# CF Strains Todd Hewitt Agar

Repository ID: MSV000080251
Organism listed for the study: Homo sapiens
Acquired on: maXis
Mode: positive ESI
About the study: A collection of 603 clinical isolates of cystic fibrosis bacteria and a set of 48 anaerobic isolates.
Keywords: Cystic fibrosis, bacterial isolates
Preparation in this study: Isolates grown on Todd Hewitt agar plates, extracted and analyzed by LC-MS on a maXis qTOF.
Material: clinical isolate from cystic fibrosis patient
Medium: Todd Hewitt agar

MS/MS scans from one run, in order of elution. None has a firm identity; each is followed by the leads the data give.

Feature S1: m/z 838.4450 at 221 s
[217.1344, 11](C13H17N2O+)  [230.1126, 16]  [337.2227, 14]
[365.2151, 44]  [594.3257, 64]  [595.3287, 25]
[609.3377, 25]  [610.3455, 12]  [821.4376, 10]
[838.4412, 100](C41H60N9O10+ precursor)
Interpretation: Likely formula C41H59N9O10 ([M+H]+, ion C41H60N9O10+). A better scan would help confirm this. Confidence 0.90.
Ranked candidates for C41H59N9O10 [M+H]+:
- CCC(C)C(NC(=O)C1CCCN1C(=O)CNC(=O)C1CCCN1C(=O)C(Cc1ccccc1)NC(=O)C1CCCN1)C(=O)N1CCCC1C(=O)NC(CC(N)=O)C(=O)O, p=0.42
- CC(C)CC(NC(=O)C1CCCN1C(=O)CNC(=O)C1CCCN1C(=O)C(Cc1ccccc1)NC(=O)C1CCCN1)C(=O)N1CCCC1C(=O)NC(CC(N)=O)C(=O)O (in silico), p=0.04
- something else, p=0.54

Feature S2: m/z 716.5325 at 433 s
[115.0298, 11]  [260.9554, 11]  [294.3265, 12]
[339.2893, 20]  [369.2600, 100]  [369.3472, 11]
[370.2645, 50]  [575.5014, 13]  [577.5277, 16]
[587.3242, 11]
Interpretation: No annotation.

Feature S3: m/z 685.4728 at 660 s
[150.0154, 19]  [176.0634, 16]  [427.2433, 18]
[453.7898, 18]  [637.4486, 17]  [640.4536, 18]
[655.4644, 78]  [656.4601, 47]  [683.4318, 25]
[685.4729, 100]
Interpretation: Precursor loses CH2O to 655.4644, CH3NO to 640.4536.

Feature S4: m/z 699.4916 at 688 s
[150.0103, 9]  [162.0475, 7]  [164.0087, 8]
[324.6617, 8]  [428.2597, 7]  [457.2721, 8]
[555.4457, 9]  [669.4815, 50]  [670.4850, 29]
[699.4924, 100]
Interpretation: Precursor loses CH2O to 669.4815.

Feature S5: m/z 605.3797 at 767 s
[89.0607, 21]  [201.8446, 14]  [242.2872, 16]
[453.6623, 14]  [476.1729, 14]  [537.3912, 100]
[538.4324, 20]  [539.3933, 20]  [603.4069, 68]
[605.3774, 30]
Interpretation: By mass alone: 89.0607 C4H9O2+.

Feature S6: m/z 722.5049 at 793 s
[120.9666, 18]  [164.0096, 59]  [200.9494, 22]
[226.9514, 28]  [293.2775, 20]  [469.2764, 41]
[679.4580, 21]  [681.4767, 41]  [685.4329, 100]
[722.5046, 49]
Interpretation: Ion formula probably C39H74NNaO7P+. This ion alone may not settle the call. Much of the strong signal is not assigned to this ion.
